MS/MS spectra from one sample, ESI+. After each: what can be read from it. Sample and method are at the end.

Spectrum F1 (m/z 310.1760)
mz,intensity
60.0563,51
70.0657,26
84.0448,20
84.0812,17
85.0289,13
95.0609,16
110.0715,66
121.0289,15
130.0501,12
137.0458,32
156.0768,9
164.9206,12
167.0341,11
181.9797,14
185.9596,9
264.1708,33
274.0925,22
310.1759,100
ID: Tentative composition C15H24N3O4+. Retention time: 0.5 min.
Peaks:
  310.1759 = C15H24N3O4+ precursor
  264.1708 = C14H22N3O2+ (loss of CH2O2)
  167.0341 = C8H7O4+
  156.0768 = C6H10N3O2+
  130.0501 = C5H8NO3+
  121.0289 = C7H5O2+
  110.0715 = C5H8N3+
  95.0609 = C5H7N2+
  85.0289 = C4H5O2+
  84.0812 = C5H10N+
  84.0448 = C4H6NO+
  70.0657 = C4H8N+

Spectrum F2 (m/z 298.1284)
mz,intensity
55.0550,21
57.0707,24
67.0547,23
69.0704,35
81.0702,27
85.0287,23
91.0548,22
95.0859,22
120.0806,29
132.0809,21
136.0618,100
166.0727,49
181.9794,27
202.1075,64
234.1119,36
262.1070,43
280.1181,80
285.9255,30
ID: Likely formula C14H19NO6 ([M+H]+, ion C14H20NO6+). This scan alone may not settle the call. Retention time: 0.6 min.
Structure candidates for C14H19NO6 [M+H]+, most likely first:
  O=C(O)C(Cc1ccccc1)NCC(=O)C(O)C(O)CO 0.16
  O=C(O)C(Cc1ccccc1)NCC1(O)OCC(O)C1O 0.12
  not listed 0.72
Peaks:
  280.1181 = C14H18NO5+ (loss of H2O)
  262.1070 = C14H16NO4+ (loss of 2 H2O)
  202.1075 = C9H16NO4+ (loss of C5H4O2)
  136.0618 = C4H10NO4+
  132.0809 = C9H10N+
  120.0806 = C8H10N+
  95.0859 = C7H11+
  91.0548 = C7H7+
  85.0287 = C4H5O2+
  81.0702 = C6H9+
  69.0704 = C5H9+
  67.0547 = C5H7+
  57.0707 = C4H9+
  55.0550 = C4H7+

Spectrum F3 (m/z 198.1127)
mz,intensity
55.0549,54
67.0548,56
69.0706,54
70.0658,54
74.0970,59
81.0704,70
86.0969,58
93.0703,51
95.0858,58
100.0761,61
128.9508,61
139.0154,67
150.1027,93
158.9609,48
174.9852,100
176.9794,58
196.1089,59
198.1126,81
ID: Tentative composition C10H16NO3+. Retention time: 0.6 min.
Peaks:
  198.1126 = C10H16NO3+ precursor
  100.0761 = C5H10NO+ (loss of C5H6O2)
  95.0858 = C7H11+
  93.0703 = C7H9+
  86.0969 = C5H12N+
  81.0704 = C6H9+
  74.0970 = C4H12N+
  70.0658 = C4H8N+
  69.0706 = C5H9+
  67.0548 = C5H7+
  55.0549 = C4H7+

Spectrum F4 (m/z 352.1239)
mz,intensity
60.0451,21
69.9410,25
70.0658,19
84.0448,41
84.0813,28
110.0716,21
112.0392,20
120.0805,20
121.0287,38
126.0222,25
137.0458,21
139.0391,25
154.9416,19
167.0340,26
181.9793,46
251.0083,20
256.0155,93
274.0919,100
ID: Tentative composition C13H22NO10+. Retention time: 0.6 min.
Structure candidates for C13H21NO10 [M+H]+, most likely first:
  N-Acetyl-9-O-acetylneuraminic acid, CC(=O)NC1C(O)CC(O)(C(=O)O)OC1C(O)C(O)COC(C)=O 0.29
  CC(=O)NC1C(OC(C)=O)CC(O)(C(=O)O)OC1C(O)C(O)CO 0.08
  7-O-Acetyl-N-acetylneuraminic acid, CC(=O)NC1C(O)CC(O)(C(=O)O)OC1C(OC(C)=O)C(O)CO 0.06
  CC(=O)NC1C(O)CC(O)(C(=O)O)OC1C(O)C(CO)OC(C)=O 0.04
  CC(=O)NC1C(O)CC(OC(C)=O)(C(=O)O)OC1C(O)C(O)CO 0.04
  not listed 0.49
Peaks:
  274.0919 = C11H16NO7+ (loss of C2H6O3)
  167.0340 = C8H7O4+
  139.0391 = C7H7O3+
  137.0458 = C4H9O5+
  121.0287 = C7H5O2+
  120.0805 = C8H10N+
  112.0392 = C5H6NO2+
  84.0813 = C5H10N+
  84.0448 = C4H6NO+
  70.0658 = C4H8N+
  60.0451 = C2H6NO+

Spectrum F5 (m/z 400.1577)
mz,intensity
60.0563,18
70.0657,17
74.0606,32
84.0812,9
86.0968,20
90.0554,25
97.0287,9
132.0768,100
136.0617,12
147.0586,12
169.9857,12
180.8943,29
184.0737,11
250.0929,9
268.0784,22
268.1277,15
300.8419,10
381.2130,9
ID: Small ions: 97.0287 C5H5O2+, 90.0554 C3H8NO2+, 86.0968 C5H12N+, 84.0812 C5H10N+, 74.0606 C3H8NO+, 70.0657 C4H8N+. No confident formula. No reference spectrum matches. Retention time: 0.6 min.

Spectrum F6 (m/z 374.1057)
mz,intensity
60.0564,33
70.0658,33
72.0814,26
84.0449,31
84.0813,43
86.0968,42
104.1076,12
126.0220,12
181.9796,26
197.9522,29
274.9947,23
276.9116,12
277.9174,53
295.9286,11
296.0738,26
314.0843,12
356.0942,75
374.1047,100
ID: The ion is C13H21NNaO10+. This scan alone may not settle the call. Retention time: 0.6 min.
Peaks:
  374.1047 = C13H21NNaO10+ precursor
  314.0843 = C11H17NNaO8+ (loss of C2H4O2)
  296.0738 = C11H15NNaO7+ (loss of C2H6O3)
  197.9522 = C2NO10+
  104.1076 = C5H14NO+
  86.0968 = C5H12N+
  84.0813 = C5H10N+
  84.0449 = C4H6NO+
  72.0814 = C4H10N+
  70.0658 = C4H8N+

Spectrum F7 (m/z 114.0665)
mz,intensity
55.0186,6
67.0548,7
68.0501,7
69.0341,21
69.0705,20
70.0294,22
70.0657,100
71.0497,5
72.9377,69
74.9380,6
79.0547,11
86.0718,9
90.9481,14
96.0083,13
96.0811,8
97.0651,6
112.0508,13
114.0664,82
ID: Tentative composition C4H8N3O+. This scan alone may not settle the call. Retention time: 0.6 min.

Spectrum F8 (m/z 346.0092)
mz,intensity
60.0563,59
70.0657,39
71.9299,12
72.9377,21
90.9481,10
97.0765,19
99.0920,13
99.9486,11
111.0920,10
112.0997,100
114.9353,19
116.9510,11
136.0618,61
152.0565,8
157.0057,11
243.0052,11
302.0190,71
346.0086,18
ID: Small ions: 111.0920 C6H11N2+, 99.0920 C5H11N2+, 97.0765 C5H9N2+, 70.0657 C4H8N+. No confident formula. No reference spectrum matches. Retention time: 0.6 min.

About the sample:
Sample origin: Mus musculus
Mass spectrometer: Q Exactive
Run details: latitude and longitude as deposited: 35.19 N, 97.44 W; extract: methanol-water (1:1); material: heart slices; method: C8 column, positive mode, Q Exactive
Dataset: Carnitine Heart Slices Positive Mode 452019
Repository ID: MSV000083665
